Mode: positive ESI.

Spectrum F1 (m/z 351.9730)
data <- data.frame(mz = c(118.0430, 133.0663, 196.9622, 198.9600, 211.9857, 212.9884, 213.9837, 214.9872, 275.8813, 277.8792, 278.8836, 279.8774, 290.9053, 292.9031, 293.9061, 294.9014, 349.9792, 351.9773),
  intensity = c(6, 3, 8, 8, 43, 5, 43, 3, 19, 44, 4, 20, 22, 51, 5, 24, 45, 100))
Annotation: Likely inorganic or metal-containing ion. It comes off at 343 s.

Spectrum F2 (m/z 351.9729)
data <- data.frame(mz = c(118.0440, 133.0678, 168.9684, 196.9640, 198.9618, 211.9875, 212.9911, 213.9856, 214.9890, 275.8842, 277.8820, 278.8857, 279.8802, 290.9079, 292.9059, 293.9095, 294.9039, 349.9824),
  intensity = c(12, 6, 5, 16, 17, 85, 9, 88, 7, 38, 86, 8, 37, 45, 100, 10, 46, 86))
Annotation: Likely inorganic or metal-containing ion. It comes off at 345 s.

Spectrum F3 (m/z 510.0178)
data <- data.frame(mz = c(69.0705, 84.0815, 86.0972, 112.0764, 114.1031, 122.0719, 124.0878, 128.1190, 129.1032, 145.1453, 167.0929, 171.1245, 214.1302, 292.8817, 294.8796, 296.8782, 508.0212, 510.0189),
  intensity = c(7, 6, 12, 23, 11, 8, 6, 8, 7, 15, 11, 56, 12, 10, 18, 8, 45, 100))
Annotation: Small ions: 145.1453 C6H17N4+, 129.1032 C6H13N2O+, 112.0764 C6H10NO+, 86.0972 C5H12N+, 84.0815 C5H10N+, 69.0705 C5H9+. No confident formula. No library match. It comes off at 361 s.

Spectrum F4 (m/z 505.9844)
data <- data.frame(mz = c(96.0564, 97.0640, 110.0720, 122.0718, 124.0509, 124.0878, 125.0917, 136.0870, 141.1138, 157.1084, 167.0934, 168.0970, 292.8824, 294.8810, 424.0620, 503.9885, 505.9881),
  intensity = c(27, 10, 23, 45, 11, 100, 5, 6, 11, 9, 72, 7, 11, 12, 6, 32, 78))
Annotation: Small ions: 157.1084 C6H13N4O+, 136.0870 C7H10N3+. No confident formula. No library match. It comes off at 341 s.

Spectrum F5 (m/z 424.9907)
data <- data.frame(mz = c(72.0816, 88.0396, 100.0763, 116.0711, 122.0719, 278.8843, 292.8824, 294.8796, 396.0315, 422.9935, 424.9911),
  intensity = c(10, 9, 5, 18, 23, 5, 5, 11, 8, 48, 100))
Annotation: Small ions: 116.0711 C5H10NO2+, 100.0763 C5H10NO+, 88.0396 C3H6NO2+, 72.0816 C4H10N+. No confident formula. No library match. It comes off at 340 s.

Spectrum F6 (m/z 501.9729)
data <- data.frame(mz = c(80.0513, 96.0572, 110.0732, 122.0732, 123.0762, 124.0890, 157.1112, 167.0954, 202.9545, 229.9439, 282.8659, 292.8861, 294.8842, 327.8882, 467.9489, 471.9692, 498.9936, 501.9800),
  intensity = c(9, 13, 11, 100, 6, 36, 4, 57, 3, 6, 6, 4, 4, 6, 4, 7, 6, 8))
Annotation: Ion C16H18Br2N5O4+, likely [M+H]+ of C16H17Br2N5O4; structure open. This scan alone may not settle the call. It comes off at 356 s.
Peak assignments: 122.0732 C8H10O+•

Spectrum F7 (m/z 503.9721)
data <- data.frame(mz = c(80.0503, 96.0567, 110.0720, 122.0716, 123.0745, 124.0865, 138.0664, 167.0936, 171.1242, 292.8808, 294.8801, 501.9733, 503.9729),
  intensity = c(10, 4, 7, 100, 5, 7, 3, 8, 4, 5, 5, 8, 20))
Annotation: Small ions: 124.0865 C6H10N3+, 80.0503 C5H6N+. No confident formula. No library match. It comes off at 363 s.

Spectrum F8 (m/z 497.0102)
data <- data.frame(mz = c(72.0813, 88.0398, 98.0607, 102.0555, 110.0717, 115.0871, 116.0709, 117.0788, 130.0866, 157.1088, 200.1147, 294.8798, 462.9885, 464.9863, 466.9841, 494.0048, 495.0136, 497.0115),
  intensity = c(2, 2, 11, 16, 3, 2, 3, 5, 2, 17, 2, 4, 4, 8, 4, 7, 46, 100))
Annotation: Small ions: 116.0709 C5H10NO2+, 115.0871 C5H11N2O+, 102.0555 C4H8NO2+, 98.0607 C5H8NO+, 88.0398 C3H6NO2+. No confident formula. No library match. It comes off at 338 s.

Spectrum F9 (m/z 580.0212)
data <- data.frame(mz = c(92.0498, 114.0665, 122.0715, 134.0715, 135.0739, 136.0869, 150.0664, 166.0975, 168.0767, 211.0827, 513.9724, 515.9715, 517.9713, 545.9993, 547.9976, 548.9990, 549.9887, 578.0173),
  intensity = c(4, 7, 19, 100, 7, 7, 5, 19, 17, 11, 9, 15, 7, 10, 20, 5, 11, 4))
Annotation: Small ions: 168.0767 C7H10N3O2+, 166.0975 C8H12N3O+, 136.0869 C7H10N3+, 122.0715 C6H8N3+. No confident formula. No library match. It comes off at 362 s.

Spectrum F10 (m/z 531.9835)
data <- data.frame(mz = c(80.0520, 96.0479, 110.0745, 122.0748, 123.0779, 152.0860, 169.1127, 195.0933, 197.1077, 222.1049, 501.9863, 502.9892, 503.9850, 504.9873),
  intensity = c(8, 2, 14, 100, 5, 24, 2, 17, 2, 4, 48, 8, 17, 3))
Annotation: Tentative composition C17H20Br2N5O5+. This scan alone may not settle the call. Much of the strong signal is not assigned to this ion. It comes off at 348 s.

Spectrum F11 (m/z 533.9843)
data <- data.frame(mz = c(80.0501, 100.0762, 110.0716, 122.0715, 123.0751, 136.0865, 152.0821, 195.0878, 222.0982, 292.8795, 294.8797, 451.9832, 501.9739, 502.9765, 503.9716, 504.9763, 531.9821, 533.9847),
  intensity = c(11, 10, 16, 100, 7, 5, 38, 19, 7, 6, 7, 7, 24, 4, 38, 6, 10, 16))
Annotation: Precursor loses CH2O to 503.9716. Small ions: 152.0821 C7H10N3O+, 136.0865 C7H10N3+, 100.0762 C5H10NO+, 80.0501 C5H6N+. No confident formula. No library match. It comes off at 361 s.

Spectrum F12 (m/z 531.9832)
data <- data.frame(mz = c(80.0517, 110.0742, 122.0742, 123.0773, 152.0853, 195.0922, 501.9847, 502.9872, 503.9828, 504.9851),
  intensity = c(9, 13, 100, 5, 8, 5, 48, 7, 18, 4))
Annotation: Tentative composition C17H20Br2N5O5+. This scan alone may not settle the call. Much of the strong signal is not assigned to this ion. It comes off at 351 s.

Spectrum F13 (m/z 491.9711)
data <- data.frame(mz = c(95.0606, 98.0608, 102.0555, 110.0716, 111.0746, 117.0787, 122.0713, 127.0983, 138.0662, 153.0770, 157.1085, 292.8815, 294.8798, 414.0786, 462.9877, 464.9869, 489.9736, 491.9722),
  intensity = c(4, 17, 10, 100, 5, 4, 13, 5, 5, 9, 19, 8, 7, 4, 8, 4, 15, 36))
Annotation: Small ions: 157.1085 C6H13N4O+, 122.0713 C6H8N3+, 102.0555 C4H8NO2+, 98.0608 C5H8NO+. No confident formula. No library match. It comes off at 336 s.

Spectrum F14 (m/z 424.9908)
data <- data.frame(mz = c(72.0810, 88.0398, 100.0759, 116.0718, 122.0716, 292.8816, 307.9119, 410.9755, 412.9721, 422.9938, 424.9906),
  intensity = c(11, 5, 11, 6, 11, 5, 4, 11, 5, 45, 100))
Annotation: Small ions: 100.0759 C5H10NO+, 88.0398 C3H6NO2+, 72.0810 C4H10N+. No confident formula. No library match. It comes off at 336 s.

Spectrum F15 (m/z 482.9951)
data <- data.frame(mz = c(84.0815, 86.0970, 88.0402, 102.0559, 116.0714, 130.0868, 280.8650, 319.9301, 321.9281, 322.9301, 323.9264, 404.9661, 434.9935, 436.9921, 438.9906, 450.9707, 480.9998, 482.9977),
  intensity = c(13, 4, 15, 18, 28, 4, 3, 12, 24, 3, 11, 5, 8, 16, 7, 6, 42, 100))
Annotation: Small ions: 130.0868 C6H12NO2+, 116.0714 C5H10NO2+, 102.0559 C4H8NO2+, 88.0402 C3H6NO2+, 86.0970 C5H12N+, 84.0815 C5H10N+. No confident formula. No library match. It comes off at 340 s.

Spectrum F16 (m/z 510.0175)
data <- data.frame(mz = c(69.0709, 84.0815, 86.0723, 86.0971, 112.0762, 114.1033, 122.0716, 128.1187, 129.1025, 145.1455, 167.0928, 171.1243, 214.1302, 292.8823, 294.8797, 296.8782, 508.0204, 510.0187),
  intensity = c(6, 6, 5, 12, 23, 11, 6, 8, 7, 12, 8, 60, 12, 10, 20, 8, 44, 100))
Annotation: Small ions: 145.1455 C6H17N4+, 129.1025 C6H13N2O+, 112.0762 C6H10NO+, 86.0971 C5H12N+, 84.0815 C5H10N+, 69.0709 C5H9+. No confident formula. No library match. It comes off at 362 s.

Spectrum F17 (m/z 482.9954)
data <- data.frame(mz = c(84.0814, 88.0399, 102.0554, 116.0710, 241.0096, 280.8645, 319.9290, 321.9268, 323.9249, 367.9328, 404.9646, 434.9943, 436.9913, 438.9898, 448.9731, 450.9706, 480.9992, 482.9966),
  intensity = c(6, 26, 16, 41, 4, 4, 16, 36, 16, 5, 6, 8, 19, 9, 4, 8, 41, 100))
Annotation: Precursor loses CH4O to 450.9706, CH2O2 to 436.9913. Small ions: 116.0710 C5H10NO2+, 102.0554 C4H8NO2+, 88.0399 C3H6NO2+, 84.0814 C5H10N+. No confident formula. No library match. It comes off at 338 s.

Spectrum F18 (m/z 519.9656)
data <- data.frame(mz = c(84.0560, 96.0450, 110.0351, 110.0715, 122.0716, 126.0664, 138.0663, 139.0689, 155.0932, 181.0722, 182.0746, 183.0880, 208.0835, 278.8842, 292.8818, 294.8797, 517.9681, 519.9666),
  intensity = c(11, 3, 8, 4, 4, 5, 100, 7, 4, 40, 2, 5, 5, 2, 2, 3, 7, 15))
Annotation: Small ions: 138.0663 C6H8N3O+, 110.0351 C4H4N3O+. No confident formula. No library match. It comes off at 337 s.

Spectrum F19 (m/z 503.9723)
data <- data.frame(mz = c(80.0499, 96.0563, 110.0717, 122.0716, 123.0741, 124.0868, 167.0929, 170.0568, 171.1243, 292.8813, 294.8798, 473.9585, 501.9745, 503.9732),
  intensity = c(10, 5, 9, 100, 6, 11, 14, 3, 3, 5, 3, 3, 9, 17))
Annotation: Small ions: 124.0868 C6H10N3+, 80.0499 C5H6N+. No confident formula. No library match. It comes off at 361 s.

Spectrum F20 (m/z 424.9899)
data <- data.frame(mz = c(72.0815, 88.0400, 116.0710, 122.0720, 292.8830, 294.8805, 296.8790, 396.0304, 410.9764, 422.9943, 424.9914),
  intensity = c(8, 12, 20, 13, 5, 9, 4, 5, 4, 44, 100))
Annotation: Small ions: 116.0710 C5H10NO2+, 88.0400 C3H6NO2+, 72.0815 C4H10N+. No confident formula. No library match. It comes off at 341 s.

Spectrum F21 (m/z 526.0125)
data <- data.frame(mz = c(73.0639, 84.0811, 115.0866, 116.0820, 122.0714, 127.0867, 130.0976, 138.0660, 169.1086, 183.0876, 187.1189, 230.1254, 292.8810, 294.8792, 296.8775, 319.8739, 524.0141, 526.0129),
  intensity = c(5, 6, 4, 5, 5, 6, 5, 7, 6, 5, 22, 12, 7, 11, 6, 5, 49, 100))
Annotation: Small ions: 138.0660 C6H8N3O+, 130.0976 C5H12N3O+, 122.0714 C6H8N3+, 115.0866 C5H11N2O+, 84.0811 C5H10N+. No confident formula. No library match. It comes off at 337 s.

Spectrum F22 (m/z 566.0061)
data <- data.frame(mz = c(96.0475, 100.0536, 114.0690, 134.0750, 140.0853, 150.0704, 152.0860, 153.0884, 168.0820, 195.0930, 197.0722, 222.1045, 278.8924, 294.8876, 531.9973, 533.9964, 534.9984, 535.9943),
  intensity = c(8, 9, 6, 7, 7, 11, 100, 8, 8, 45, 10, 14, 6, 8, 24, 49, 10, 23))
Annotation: Precursor loses CH2O to 535.9943. Small ions: 168.0820 C12H10N+. No confident formula. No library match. It comes off at 348 s.

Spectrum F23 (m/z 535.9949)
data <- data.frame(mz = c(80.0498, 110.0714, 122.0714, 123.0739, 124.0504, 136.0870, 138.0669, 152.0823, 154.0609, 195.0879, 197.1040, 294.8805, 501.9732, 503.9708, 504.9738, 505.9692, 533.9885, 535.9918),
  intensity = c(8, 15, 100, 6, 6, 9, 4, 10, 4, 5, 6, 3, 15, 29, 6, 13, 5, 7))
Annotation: Small ions: 136.0870 C7H10N3+, 124.0504 C5H6N3O+, 122.0714 C6H8N3+, 110.0714 C5H8N3+, 80.0498 C5H6N+. Ranked ion formulas (unconfirmed): C17H16BrFN3O11+ 0.18. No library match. It comes off at 337 s.

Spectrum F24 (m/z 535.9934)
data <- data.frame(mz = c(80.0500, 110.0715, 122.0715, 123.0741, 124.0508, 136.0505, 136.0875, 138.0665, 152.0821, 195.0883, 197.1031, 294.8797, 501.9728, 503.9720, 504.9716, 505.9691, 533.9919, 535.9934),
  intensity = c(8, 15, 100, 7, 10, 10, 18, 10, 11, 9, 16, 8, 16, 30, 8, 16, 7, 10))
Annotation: Small ions: 152.0821 C7H10N3O+, 80.0500 C5H6N+. No confident formula. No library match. It comes off at 336 s.

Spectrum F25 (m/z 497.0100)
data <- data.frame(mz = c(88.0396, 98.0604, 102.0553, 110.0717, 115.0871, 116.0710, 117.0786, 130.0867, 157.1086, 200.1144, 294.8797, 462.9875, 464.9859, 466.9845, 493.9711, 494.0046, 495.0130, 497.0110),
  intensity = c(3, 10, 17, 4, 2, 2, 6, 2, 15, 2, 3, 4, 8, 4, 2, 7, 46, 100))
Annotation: Small ions: 157.1086 C6H13N4O+, 115.0871 C5H11N2O+, 102.0553 C4H8NO2+, 98.0604 C5H8NO+, 88.0396 C3H6NO2+. No confident formula. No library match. It comes off at 337 s.

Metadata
Species: Aplysina (sponge)
Material: frozen sponge tissue
Extract: dichloromethane-methanol (1:1)
Method: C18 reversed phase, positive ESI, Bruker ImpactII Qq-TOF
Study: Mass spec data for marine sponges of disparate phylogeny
Tags: Marine sponge, Natural products
